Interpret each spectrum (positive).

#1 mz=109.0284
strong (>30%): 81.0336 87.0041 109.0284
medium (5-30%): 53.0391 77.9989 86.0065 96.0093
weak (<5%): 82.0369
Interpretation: Composition C6H5O2+; not identified further. RT = 5 s.
Assigned peaks: 109.0284 C6H5O2+ precursor; 81.0336 C5H5O+; 53.0391 C4H5+
Structure candidates, most likely first: 5-Hydroxymethyl-2-furancarboxaldehyde, O=Cc1ccc(CO)o1 as [M+H-H2O]+: 30%; 1,4-benzoquinone, O=C1C=CC(=O)C=C1 as [M+H]+: 10%; 1,2-Benzoquinone, O=C1C=CC=CC1=O as [M+H]+: 6%; something else: 54%

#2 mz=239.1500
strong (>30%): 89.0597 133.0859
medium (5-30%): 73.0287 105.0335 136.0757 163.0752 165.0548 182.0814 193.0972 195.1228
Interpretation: Low-mass fragments fit 136.0757 C8H10NO+, 133.0859 C6H13O3+, 89.0597 C4H9O2+. No confident formula. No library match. RT = 25 s

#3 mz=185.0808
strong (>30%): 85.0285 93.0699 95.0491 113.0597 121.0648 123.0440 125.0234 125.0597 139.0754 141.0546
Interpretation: Neutral losses: CH2O2 to 139.0754, C2H4O2 to 125.0597, CH2O2 + H2O to 121.0648. Low-mass fragments fit 141.0546 C7H9O3+, 125.0597 C7H9O2+, 125.0234 C6H5O3+, 123.0440 C7H7O2+, 121.0648 C8H9O+, 113.0597 C6H9O2+, 95.0491 C6H7O+, 93.0699 C7H9+, 85.0285 C4H5O2+. No confident formula. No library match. RT = 29 s

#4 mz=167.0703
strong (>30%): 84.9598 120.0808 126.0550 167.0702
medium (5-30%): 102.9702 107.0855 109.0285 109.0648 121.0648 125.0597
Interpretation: Neutral losses: C2H2O to 125.0597, CH2O2 to 121.0648. Low-mass fragments fit 126.0550 C6H8NO2+, 125.0597 C7H9O2+, 121.0648 C8H9O+, 109.0648 C7H9O+, 109.0285 C6H5O2+, 107.0855 C8H11+. No confident formula. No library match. RT = 35 s

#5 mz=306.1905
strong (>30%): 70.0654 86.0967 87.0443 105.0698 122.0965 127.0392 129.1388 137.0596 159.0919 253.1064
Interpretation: Tentative composition C14H28NO6+. RT = 36 s.
Assigned peaks: 137.0596 C8H9O2+; 127.0392 C6H7O3+; 122.0965 C8H12N+; 105.0698 C8H9+; 87.0443 C4H7O2+; 86.0967 C5H12N+; 70.0654 C4H8N+
Structure candidates for C14H27NO6 [M+H]+, most likely first: amiprilose, CN(C)CCCOC1C(C(O)CO)OC2OC(C)(C)OC21: 35%; something else: 65%

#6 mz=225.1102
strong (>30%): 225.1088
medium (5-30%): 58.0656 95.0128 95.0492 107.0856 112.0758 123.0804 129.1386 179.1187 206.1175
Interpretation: Low-mass fragments fit 123.0804 C8H11O+, 107.0856 C8H11+, 95.0492 C6H7O+, 95.0128 C5H3O2+, 58.0656 C3H8N+. No confident formula. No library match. RT = 36 s

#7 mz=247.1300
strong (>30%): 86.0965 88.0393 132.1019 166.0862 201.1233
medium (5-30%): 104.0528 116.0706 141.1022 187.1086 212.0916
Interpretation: Neutral losses: C2H4O2 to 187.1086. Low-mass fragments fit 141.1022 C7H13N2O+, 132.1019 C6H14NO2+, 116.0706 C5H10NO2+, 88.0393 C3H6NO2+, 86.0965 C5H12N+. No confident formula. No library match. RT = 37 s

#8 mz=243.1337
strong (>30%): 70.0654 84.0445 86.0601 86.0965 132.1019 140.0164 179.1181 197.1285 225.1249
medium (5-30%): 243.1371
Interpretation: Likely formula C11H18N2O4 ([M+H]+, ion C11H19N2O4+). RT = 40 s.
Assigned peaks: 197.1285 C10H17N2O2+; 179.1181 C10H15N2O+; 132.1019 C6H14NO2+; 86.0965 C5H12N+; 86.0601 C4H8NO+; 84.0445 C4H6NO+; 70.0654 C4H8N+
Structure candidates for C11H18N2O4 [M+H]+, most likely first: CC(C)CC1NC(=O)C(CCC(=O)O)NC1=O: 7%; Pyroglutamylleucine, CC(C)CC(NC(=O)C1CCC(=O)N1)C(=O)O: 4%; something else: 89%

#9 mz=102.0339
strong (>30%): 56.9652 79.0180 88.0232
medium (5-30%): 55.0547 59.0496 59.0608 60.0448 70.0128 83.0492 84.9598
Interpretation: No confident formula. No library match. RT = 40 s

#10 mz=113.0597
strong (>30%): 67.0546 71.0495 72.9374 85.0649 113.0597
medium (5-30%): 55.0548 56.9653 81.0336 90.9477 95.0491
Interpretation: Likely formula C6H8O2 ([M+H]+, ion C6H9O2+). RT = 41 s.
Assigned peaks: 113.0597 C6H9O2+ precursor; 95.0491 C6H7O+; 85.0649 C5H9O+; 81.0336 C5H5O+; 71.0495 C4H7O+; 67.0546 C5H7+; 55.0548 C4H7+

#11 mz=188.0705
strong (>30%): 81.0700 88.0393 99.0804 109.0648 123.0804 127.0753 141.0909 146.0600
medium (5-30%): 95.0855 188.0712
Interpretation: Composition C11H10NO2+; not identified further. Much of the strong signal is not assigned to this ion. RT = 43 s

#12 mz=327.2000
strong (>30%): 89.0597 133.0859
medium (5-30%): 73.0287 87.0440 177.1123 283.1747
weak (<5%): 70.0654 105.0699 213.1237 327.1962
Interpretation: [M+H]+ of C14H30O8, probably heptaethylene glycol, OCCOCCOCCOCCOCCOCCOCCO. Class: Organooxygen compounds. RT = 43 s.
Assigned peaks: 283.1747 C12H27O7+; 177.1123 C8H17O4+ (piece *CCOCCOCCOCCO); 133.0859 C6H13O3+ (piece *CCOCCOCCO); 89.0597 C4H9O2+ (piece *CCOCCO); 87.0440 C4H7O2+; 73.0287 C3H5O2+
Structure candidates for C14H30O8 [M+H]+, most likely first: heptaethylene glycol, OCCOCCOCCOCCOCCOCCOCCO: 74%; something else: 26%

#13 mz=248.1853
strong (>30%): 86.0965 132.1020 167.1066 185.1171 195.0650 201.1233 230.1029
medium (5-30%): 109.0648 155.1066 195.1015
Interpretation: Tentative composition C12H26NO4+. RT = 45 s.
Assigned peaks: 185.1171 C10H17O3+; 167.1066 C10H15O2+; 155.1066 C9H15O2+; 132.1020 C6H14NO2+; 109.0648 C7H9O+; 86.0965 C5H12N+

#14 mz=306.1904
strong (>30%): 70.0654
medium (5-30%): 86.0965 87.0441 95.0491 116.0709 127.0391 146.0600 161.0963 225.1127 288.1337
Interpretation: Tentative composition C14H28NO6+. RT = 46 s.
Assigned peaks: 225.1127 C12H17O4+; 161.0963 C11H13O+; 146.0600 C9H8NO+; 127.0391 C6H7O3+; 116.0709 C5H10NO2+; 95.0491 C6H7O+; 87.0441 C4H7O2+; 86.0965 C5H12N+; 70.0654 C4H8N+

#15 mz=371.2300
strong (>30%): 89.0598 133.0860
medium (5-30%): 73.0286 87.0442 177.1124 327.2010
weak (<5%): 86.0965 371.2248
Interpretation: Likely Octaethylene glycol, OCCOCCOCCOCCOCCOCCOCCOCCO or a close isomer (C16H34O9, [M+H]+). RT = 49 s.
Assigned peaks: 371.2248 C16H35O9+ precursor; 327.2010 C14H31O8+; 177.1124 C8H17O4+; 133.0860 C6H13O3+; 89.0598 C4H9O2+; 87.0442 C4H7O2+; 73.0286 C3H5O2+
Structure candidates for C16H34O9 [M+H]+, most likely first: Octaethylene glycol, OCCOCCOCCOCCOCCOCCOCCOCCO: 46%; something else: 54%

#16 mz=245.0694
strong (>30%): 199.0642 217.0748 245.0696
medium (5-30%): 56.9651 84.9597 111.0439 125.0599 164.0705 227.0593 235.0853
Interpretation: Neutral losses: H2O to 227.0593, CO to 217.0748, CH2O2 to 199.0642. Low-mass fragments fit 125.0599 C7H9O2+, 111.0439 C6H7O2+. No confident formula. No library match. RT = 50 s

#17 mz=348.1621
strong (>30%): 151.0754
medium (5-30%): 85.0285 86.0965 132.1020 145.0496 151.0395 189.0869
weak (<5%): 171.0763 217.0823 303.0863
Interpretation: Low-mass fragments fit 145.0496 C6H9O4+, 132.1020 C6H14NO2+, 86.0965 C5H12N+, 85.0285 C4H5O2+. Candidate ion formulas, none certain: C19H26NO3S+ (72% of fragment height); C13H27NNaO8+ (76% of fragment height). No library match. RT = 52 s

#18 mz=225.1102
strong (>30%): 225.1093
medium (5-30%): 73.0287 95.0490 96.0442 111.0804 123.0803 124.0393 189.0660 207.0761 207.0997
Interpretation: Tentative composition C10H18NaO4+. A better scan would help confirm this. RT = 59 s.
Assigned peaks: 225.1093 C10H18NaO4+ precursor; 207.0997 C10H16NaO3+; 123.0803 C8H11O+; 111.0804 C7H11O+; 95.0490 C6H7O+; 73.0287 C3H5O2+

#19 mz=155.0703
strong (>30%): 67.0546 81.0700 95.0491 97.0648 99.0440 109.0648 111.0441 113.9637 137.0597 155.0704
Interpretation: Likely formula C8H10O3 ([M+H]+, ion C8H11O3+). RT = 60 s.
Assigned peaks: 155.0704 C8H11O3+ precursor; 137.0597 C8H9O2+; 111.0441 C6H7O2+; 109.0648 C7H9O+; 99.0440 C5H7O2+; 97.0648 C6H9O+; 95.0491 C6H7O+; 81.0700 C6H9+; 67.0546 C5H7+

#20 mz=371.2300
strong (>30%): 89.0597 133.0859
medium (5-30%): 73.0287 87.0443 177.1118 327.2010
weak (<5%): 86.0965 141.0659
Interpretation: Likely Octaethylene glycol, OCCOCCOCCOCCOCCOCCOCCOCCO or a close isomer (C16H34O9, [M+H]+). RT = 61 s.
Assigned peaks: 327.2010 C14H31O8+; 177.1118 C8H17O4+; 133.0859 C6H13O3+; 89.0597 C4H9O2+; 87.0443 C4H7O2+; 73.0287 C3H5O2+
Structure candidates for C16H34O9 [M+H]+, most likely first: Octaethylene glycol, OCCOCCOCCOCCOCCOCCOCCOCCO: 46%; something else: 54%

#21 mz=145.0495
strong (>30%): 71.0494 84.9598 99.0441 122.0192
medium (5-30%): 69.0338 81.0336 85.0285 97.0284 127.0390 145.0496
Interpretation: Tentative composition C6H9O4+. RT = 63 s.
Assigned peaks: 145.0496 C6H9O4+ precursor; 127.0390 C6H7O3+; 99.0441 C5H7O2+; 97.0284 C5H5O2+; 85.0285 C4H5O2+; 81.0336 C5H5O+; 71.0494 C4H7O+; 69.0338 C4H5O+

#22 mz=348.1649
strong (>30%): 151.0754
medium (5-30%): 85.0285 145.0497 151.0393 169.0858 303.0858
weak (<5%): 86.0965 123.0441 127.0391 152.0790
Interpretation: Likely COc1cc(CCO)ccc1OC1OC(CO)C(O)C(O)C1O or a close isomer (C15H22O8, [M+NH4]+). Class: Organooxygen compounds. RT = 63 s.
Assigned peaks: 169.0858 C9H13O3+; 151.0754 C9H11O2+; 151.0393 C8H7O3+; 145.0497 C6H9O4+; 123.0441 C7H7O2+; 85.0285 C4H5O2+
Structure candidates for C15H22O8 [M+NH4]+, most likely first: COc1cc(CCO)ccc1OC1OC(CO)C(O)C(O)C1O: 12%; COc1cc(CCOC2OC(CO)C(O)C(O)C2O)ccc1O: 8%; COc1ccc(CCO)cc1OC1OC(CO)C(O)C(O)C1O (in silico): 3%; something else: 77%

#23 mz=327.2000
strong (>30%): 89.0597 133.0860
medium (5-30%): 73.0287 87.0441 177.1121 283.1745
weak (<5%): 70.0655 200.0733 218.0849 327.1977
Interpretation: [M+H]+ of C14H30O8, probably heptaethylene glycol, OCCOCCOCCOCCOCCOCCOCCO. Class: Organooxygen compounds. RT = 65 s.
Assigned peaks: 327.1977 C14H31O8+ precursor; 283.1745 C12H27O7+; 177.1121 C8H17O4+ (piece *CCOCCOCCOCCO); 133.0860 C6H13O3+ (piece *CCOCCOCCO); 89.0597 C4H9O2+ (piece *CCOCCO); 87.0441 C4H7O2+; 73.0287 C3H5O2+
Structure candidates for C14H30O8 [M+H]+, most likely first: heptaethylene glycol, OCCOCCOCCOCCOCCOCCOCCO: 73%; something else: 27%

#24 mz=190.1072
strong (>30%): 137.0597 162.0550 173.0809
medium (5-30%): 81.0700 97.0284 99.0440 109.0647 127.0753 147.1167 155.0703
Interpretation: Likely formula C8H12O4 ([M+NH4]+, ion C8H16NO4+). RT = 66 s.
Assigned peaks: 173.0809 C8H13O4+; 155.0703 C8H11O3+; 137.0597 C8H9O2+; 127.0753 C7H11O2+; 109.0647 C7H9O+; 99.0440 C5H7O2+; 97.0284 C5H5O2+; 81.0700 C6H9+

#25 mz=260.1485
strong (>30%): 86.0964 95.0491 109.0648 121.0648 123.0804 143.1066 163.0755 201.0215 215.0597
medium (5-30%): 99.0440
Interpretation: Tentative composition C12H22NO5+. RT = 66 s.
Assigned peaks: 163.0755 C10H11O2+; 143.1066 C8H15O2+; 123.0804 C8H11O+; 121.0648 C8H9O+; 109.0648 C7H9O+; 99.0440 C5H7O2+; 95.0491 C6H7O+; 86.0964 C5H12N+

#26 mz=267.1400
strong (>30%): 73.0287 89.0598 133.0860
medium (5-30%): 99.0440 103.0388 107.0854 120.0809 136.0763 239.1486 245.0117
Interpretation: Low-mass fragments fit 107.0854 C8H11+, 99.0440 C5H7O2+, 89.0598 C4H9O2+, 73.0287 C3H5O2+. No confident formula. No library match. RT = 66 s

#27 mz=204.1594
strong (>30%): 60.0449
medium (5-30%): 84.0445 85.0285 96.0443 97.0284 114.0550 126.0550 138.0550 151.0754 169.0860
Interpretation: Likely formula C10H21NO3 ([M+H]+, ion C10H22NO3+). RT = 70 s.
Assigned peaks: 97.0284 C5H5O2+; 96.0443 C5H6NO+; 85.0285 C4H5O2+; 84.0445 C4H6NO+; 60.0449 C2H6NO+
Structure candidates for C10H21NO3 [M+H]+, most likely first: CCCCCC(C)NC(CO)C(=O)O: 8%; something else: 92%

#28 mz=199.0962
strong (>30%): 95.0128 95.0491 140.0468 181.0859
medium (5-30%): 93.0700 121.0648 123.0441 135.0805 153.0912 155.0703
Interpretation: Likely formula C10H14O4 ([M+H]+, ion C10H15O4+). A better scan would help confirm this. RT = 71 s.
Assigned peaks: 181.0859 C10H13O3+; 155.0703 C8H11O3+; 153.0912 C9H13O2+; 140.0468 C7H8O3+•; 135.0805 C9H11O+; 123.0441 C7H7O2+; 121.0648 C8H9O+; 95.0491 C6H7O+; 95.0128 C5H3O2+; 93.0700 C7H9+

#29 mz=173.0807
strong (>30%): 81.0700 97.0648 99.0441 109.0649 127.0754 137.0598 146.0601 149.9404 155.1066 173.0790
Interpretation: Neutral losses: 2 H2O to 137.0598, CH2O2 to 127.0754, CH2O2 + H2O to 109.0649. Candidate ion formulas, none certain: C8H13O4+ (68% of fragment height). Assuming C8H13O4+: fragment formulas: 137.0598 C8H9O2+, 127.0754 C7H11O2+, 109.0649 C7H9O+, 99.0441 C5H7O2+, 97.0648 C6H9O+, 81.0700 C6H9+. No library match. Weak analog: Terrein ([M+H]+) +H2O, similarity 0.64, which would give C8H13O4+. RT = 72 s

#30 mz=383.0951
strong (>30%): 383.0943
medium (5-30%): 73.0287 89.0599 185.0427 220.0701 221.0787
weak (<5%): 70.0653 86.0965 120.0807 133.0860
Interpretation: Low-mass fragments fit 133.0860 C6H13O3+, 120.0807 C8H10N+, 89.0599 C4H9O2+, 86.0965 C5H12N+, 73.0287 C3H5O2+, 70.0653 C4H8N+. Candidate ion formulas, none certain: C11H20N4O9P+ (85% of fragment height). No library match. RT = 72 s

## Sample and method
Source given for the study: environmental samples
MS platform: Q Exactive
Preparation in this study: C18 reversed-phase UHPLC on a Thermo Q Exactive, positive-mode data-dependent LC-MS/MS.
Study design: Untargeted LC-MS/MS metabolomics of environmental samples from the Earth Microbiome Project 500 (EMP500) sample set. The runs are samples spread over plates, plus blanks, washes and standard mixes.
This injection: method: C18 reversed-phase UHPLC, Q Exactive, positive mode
Project: EMP 500 Metabolomics
Accession: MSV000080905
